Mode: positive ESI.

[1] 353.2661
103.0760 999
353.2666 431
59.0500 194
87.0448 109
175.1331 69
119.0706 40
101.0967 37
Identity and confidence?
Low-mass fragments fit 87.0448 C4H7O2+, 59.0500 C3H7O+. Ranked ion formulas (unconfirmed): C21H37O4+ 0.39. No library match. Observed at 315 s.

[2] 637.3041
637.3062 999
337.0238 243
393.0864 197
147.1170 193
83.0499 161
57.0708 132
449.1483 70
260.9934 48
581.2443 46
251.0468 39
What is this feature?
Tentative composition C23H46N6NaO13+. A better scan would help confirm this. Confidence 0.73. Observed at 316 s.
Assigned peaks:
  57.0708: C4H9+
  83.0499: C5H7O+
  147.1170: C11H15+
  581.2443: C19H38N6NaO13+
  637.3062: C23H46N6NaO13+ precursor

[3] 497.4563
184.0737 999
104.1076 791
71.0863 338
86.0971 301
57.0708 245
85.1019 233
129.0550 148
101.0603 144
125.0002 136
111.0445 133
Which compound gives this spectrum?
Low-mass fragments fit 104.1076 C5H14NO+, 86.0971 C5H12N+, 85.1019 C6H13+, 71.0863 C5H11+, 57.0708 C4H9+. Formula: undetermined. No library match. Observed at 316 s.

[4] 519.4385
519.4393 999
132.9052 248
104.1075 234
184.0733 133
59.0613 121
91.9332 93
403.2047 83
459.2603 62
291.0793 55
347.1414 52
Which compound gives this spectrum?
Low-mass fragments fit 104.1075 C5H14NO+, 59.0613 C2H7N2+. Formula: undetermined. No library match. Observed at 318 s.

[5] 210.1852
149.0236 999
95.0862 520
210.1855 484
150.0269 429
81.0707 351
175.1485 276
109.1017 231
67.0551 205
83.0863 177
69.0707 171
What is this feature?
The ion is C13H24NO+. A better scan would help confirm this. Confidence 0.98. Observed at 318 s.
Assigned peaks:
  67.0551: C5H7+
  69.0707: C5H9+
  81.0707: C6H9+
  83.0863: C6H11+
  95.0862: C7H11+
  109.1017: C8H13+
  175.1485: C13H19+
  210.1855: C13H24NO+ precursor

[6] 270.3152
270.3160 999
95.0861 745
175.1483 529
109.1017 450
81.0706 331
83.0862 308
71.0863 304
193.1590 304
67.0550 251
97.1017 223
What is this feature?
The ion is C18H40N+. Observed at 318 s.

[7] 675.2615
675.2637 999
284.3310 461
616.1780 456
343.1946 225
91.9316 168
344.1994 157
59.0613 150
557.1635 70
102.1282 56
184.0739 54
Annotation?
Tentative composition C33H50KO8P2+. This ion alone may not settle the call. Observed at 319 s.

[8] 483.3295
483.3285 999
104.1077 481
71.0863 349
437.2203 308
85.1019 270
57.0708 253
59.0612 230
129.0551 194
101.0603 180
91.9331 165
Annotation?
Low-mass fragments fit 104.1077 C5H14NO+, 85.1019 C6H13+, 71.0863 C5H11+, 59.0612 C2H7N2+, 57.0708 C4H9+. Formula: undetermined. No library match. Observed at 319 s.

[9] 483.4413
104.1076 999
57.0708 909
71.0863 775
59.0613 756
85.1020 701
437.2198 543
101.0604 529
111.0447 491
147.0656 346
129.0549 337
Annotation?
Low-mass fragments fit 104.1076 C5H14NO+, 85.1020 C6H13+, 71.0863 C5H11+, 59.0613 C2H7N2+, 57.0708 C4H9+. Formula: undetermined. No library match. Observed at 320 s.

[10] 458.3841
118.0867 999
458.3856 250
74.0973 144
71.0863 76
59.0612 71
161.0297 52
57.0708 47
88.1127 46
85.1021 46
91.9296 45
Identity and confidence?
Low-mass fragments fit 118.0867 C5H12NO2+, 74.0973 C4H12N+, 71.0863 C5H11+, 59.0612 C2H7N2+. Ranked ion formulas (unconfirmed): C26H52NO5+ 0.45. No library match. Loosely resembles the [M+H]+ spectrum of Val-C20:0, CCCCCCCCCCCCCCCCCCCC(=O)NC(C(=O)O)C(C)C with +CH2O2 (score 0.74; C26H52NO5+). Observed at 320 s.

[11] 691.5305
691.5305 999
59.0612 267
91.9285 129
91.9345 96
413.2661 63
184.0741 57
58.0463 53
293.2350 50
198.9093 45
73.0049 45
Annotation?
Low-mass fragments fit 59.0612 C2H7N2+. Formula: undetermined. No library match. Observed at 322 s.

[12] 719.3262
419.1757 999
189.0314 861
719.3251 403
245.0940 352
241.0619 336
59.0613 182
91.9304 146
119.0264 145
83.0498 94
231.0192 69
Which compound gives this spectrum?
Low-mass fragments fit 59.0613 C2H7N2+. Formula: undetermined. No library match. Observed at 323 s.

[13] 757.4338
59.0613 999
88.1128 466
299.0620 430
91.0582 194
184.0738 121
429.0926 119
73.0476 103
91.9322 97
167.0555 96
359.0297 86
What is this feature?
Low-mass fragments fit 88.1128 C5H14N+, 59.0613 C2H7N2+. Formula: undetermined. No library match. Observed at 324 s.

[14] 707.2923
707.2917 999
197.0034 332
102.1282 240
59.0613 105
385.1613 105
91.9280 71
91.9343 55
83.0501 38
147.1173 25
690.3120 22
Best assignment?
Low-mass fragments fit 102.1282 C6H16N+, 59.0613 C2H7N2+. Formula: undetermined. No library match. Observed at 324 s.

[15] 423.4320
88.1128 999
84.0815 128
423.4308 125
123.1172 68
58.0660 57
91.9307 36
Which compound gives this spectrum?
[M+H]+ of C27H54N2O; probably N-(2,2,6,6-tetramethylpiperidin-4-yl)octadecanamide, CCCCCCCCCCCCCCCCCC(=O)NC1CC(C)(C)NC(C)(C)C1 or a near isomer. Confidence 0.74. Observed at 324 s.
Assigned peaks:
  58.0660: C3H8N+
  84.0815: C5H10N+
  88.1128: C5H14N+
  123.1172: C9H15+
  423.4308: C27H55N2O+ precursor
Ranked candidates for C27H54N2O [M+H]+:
  0.74 N-(2,2,6,6-tetramethylpiperidin-4-yl)octadecanamide, CCCCCCCCCCCCCCCCCC(=O)NC1CC(C)(C)NC(C)(C)C1
  0.26 none of these

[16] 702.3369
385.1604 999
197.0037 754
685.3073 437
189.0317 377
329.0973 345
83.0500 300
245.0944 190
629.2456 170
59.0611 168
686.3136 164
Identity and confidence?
Ranked ion formulas (unconfirmed): C40H52N3O4S2+ 0.79; C39H48N3O9+ 0.15. If C40H52N3O4S2+: assigned ions: 197.0037 C7H5N2O3S+, 189.0317 C9H5N2O3+, 83.0500 C5H7O+, 59.0611 C2H7N2+. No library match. Observed at 325 s.

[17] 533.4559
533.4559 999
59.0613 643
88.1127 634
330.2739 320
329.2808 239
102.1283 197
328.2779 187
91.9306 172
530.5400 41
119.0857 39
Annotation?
The ion is C32H62NaO4+. This ion alone may not settle the call. Observed at 325 s.

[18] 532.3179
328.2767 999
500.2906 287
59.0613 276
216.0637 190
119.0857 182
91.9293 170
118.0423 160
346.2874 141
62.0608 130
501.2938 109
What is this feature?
Low-mass fragments fit 62.0608 C2H8NO+, 59.0613 C2H7N2+. Formula: undetermined. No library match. Observed at 326 s.

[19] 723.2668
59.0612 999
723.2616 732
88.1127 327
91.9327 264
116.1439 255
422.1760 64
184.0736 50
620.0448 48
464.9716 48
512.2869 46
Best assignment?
Low-mass fragments fit 116.1439 C7H18N+, 88.1127 C5H14N+, 59.0612 C2H7N2+. Formula: undetermined. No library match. Observed at 326 s.

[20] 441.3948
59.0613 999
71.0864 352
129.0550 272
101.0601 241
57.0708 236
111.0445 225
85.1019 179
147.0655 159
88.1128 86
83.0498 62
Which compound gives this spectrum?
Ion C27H53O4+, likely [M+H]+ of C27H52O4; structure open. Likely class: Fatty Acyls. Confidence 0.90. Observed at 326 s.
Assigned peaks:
  57.0708: C4H9+
  71.0864: C5H11+
  83.0498: C5H7O+
  85.1019: C6H13+
  101.0601: C5H9O2+
  111.0445: C6H7O2+
  129.0550: C6H9O3+
  147.0655: C6H11O4+
Ranked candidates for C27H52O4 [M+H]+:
  0.14 CCCCCCCCCCCCCOC(=O)CCCCC(=O)OCCCCCCCC (in silico)
  0.86 none of these

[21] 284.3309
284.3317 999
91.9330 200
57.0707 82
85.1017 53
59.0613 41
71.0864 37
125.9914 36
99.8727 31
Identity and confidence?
The ion is C19H42N+. Observed at 327 s.

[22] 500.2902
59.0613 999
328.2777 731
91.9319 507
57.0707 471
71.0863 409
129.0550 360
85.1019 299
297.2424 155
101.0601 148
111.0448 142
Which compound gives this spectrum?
Low-mass fragments fit 85.1019 C6H13+, 71.0863 C5H11+, 59.0613 C2H7N2+, 57.0707 C4H9+. Formula: undetermined. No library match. Observed at 328 s.

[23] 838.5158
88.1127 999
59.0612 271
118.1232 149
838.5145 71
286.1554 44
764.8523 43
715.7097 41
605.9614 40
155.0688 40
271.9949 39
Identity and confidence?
Low-mass fragments fit 118.1232 C6H16NO+, 88.1127 C5H14N+, 59.0612 C2H7N2+. Formula: undetermined. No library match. Observed at 331 s.

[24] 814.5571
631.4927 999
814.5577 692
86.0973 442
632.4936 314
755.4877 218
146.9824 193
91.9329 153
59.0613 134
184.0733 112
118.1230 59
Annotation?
Probably PC 34:1;O2, C42H82NO10P, as [M+Na]+. Confidence 0.78. Observed at 333 s.
Assigned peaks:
  86.0973: C5H12N+
  118.1230: C6H16NO+
  146.9824: C2H5NaO4P+
  755.4877: C39H73NaO10P+
  814.5577: C42H82NNaO10P+ precursor

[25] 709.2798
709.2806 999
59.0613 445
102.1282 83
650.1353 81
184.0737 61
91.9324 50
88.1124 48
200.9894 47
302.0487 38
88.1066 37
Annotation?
Low-mass fragments fit 102.1282 C6H16N+, 88.1124 C5H14N+, 59.0613 C2H7N2+. Formula: undetermined. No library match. Observed at 333 s.

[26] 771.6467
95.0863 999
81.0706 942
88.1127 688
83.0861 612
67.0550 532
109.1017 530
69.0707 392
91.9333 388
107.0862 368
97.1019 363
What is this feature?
Low-mass fragments fit 109.1017 C8H13+, 107.0862 C8H11+, 97.1019 C7H13+, 95.0863 C7H11+, 88.1127 C5H14N+, 83.0861 C6H11+, 81.0706 C6H9+, 69.0707 C5H9+, 67.0550 C5H7+. Formula: undetermined. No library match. Observed at 334 s.

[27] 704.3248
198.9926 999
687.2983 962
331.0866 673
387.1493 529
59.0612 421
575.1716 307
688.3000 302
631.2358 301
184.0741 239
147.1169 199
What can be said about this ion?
Mass differences fit NH3 to 687.2983. Ranked ion formulas (unconfirmed): C38H44F2N5O6+ 0.84. If C38H44F2N5O6+: fragments: 687.2983 C38H41F2N4O6+, 631.2358 C34H33F2N4O6+, 575.1716 C30H25F2N4O6+, 147.1169 C11H15+, 59.0612 C2H7N2+. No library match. Observed at 334 s.

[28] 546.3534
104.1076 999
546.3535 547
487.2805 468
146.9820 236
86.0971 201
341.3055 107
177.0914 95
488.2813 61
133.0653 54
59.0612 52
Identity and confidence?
Ion C26H54NNaO7P+, likely [M+Na]+ of C26H54NO7P; structure open. Likely class: Glycerophospholipids. Confidence 0.97. Observed at 335 s.
Assigned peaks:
  86.0971: C5H12N+
  104.1076: C5H14NO+
  133.0653: C9H9O+
  146.9820: C2H5NaO4P+
  177.0914: C11H13O2+
  341.3055: C21H41O3+
  487.2805: C23H45NaO7P+
  546.3535: C26H54NNaO7P+ precursor

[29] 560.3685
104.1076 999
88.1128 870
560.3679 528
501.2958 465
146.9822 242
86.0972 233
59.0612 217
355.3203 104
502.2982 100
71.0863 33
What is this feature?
Tentatively the lipid LPC 19:0 (C27H56NO7P, [M+Na]+). Confidence 0.59. Observed at 335 s.
Assigned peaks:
  86.0972: C5H12N+
  88.1128: C5H14N+
  104.1076: C5H14NO+
  146.9822: C2H5NaO4P+
  355.3203: C22H43O3+
  501.2958: C24H47NaO7P+
  560.3679: C27H56NNaO7P+ precursor

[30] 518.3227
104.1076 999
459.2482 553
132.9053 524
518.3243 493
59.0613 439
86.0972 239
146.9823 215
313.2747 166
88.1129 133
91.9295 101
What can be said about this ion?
Tentatively the lipid LPC 16:0 (C24H50NO7P, [M+Na]+). Confidence 0.70. Observed at 336 s.
Assigned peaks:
  86.0972: C5H12N+
  88.1129: C5H14N+
  104.1076: C5H14NO+
  146.9823: C2H5NaO4P+
  313.2747: C19H37O3+
  459.2482: C21H41NaO7P+
  518.3243: C24H50NNaO7P+ precursor

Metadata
Organism or sample type: Homo sapiens
MS platform: Q-Exactive
Preparation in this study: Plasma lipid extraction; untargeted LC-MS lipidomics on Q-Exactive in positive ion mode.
Method: positive mode LC-MS, Q-Exactive
Material: plasma
Clinical group: normal control
Study: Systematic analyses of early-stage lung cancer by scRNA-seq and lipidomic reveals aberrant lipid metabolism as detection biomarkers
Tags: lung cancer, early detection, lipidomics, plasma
